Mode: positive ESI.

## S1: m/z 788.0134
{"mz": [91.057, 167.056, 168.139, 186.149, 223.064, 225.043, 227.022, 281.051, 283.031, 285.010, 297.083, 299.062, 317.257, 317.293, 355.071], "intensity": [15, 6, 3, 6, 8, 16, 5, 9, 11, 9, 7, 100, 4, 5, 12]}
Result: Likely siloxane background ion. RT = 11.7 min

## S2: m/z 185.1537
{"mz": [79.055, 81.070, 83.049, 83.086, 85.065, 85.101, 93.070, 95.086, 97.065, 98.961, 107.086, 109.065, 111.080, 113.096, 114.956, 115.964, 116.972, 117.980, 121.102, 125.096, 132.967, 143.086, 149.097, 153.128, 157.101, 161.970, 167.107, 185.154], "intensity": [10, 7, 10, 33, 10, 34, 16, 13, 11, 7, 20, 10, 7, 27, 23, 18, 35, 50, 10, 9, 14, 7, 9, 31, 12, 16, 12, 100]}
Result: Ion formula C11H21O2+; adduct and structure open. RT = 10.0 min.
Candidates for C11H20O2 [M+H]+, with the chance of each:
- 0.07 Methyl citronellate, COC(=O)CC(C)CCC=C(C)C
- 0.93 not listed
Peak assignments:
- m/z 79.055 C6H7+ (loss of C5H14O2)
- m/z 81.070 C6H9+ (loss of C5H12O2)
- m/z 83.049 C5H7O+ (loss of C6H14O)
- m/z 83.086 C6H11+ (loss of C5H10O2)
- m/z 85.065 C5H9O+ (loss of C6H12O)
- m/z 85.101 C6H13+ (loss of C5H8O2)
- m/z 93.070 C7H9+ (loss of C4H12O2)
- m/z 95.086 C7H11+ (loss of C4H10O2)
- m/z 97.065 C6H9O+ (loss of C5H12O)
- m/z 107.086 C8H11+ (loss of C3H10O2)
- m/z 111.080 C7H11O+ (loss of C4H10O)
- m/z 113.096 C7H13O+ (loss of C4H8O)
- m/z 121.102 C9H13+ (loss of C2H8O2)
- m/z 125.096 C8H13O+ (loss of C3H8O)
- m/z 153.128 C10H17O+ (loss of CH4O)
- m/z 185.154 precursor

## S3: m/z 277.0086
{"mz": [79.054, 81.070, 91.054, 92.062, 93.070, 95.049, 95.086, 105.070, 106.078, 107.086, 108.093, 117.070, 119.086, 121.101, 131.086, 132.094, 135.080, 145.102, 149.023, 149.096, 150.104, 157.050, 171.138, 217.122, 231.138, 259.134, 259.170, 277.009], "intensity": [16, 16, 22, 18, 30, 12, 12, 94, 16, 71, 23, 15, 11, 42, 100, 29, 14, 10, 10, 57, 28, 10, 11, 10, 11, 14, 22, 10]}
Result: No confident formula. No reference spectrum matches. RT = 9.3 min

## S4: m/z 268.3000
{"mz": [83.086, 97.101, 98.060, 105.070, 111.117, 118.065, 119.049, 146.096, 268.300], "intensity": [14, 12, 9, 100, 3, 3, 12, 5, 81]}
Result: Ion formula C18H38N+; adduct and structure open. RT = 10.2 min

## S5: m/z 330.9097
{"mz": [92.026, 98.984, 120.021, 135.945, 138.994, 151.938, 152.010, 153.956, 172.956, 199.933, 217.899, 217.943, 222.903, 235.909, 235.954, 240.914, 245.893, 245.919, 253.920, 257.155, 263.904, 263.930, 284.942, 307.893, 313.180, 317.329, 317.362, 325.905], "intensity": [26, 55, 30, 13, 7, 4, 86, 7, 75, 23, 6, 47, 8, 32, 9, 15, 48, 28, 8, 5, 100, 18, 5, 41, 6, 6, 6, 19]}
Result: Likely inorganic or metal-containing ion. RT = 14.4 min

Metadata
Source given for the study: environmental samples
Instrument: Q Exactive
Study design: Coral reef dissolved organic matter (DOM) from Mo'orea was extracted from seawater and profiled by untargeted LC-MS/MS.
Material: seawater DOM (PPL extract)
Setting: coral reef, Mo'orea
Method: Q Exactive LC-MS/MS, PPL extract
Dataset: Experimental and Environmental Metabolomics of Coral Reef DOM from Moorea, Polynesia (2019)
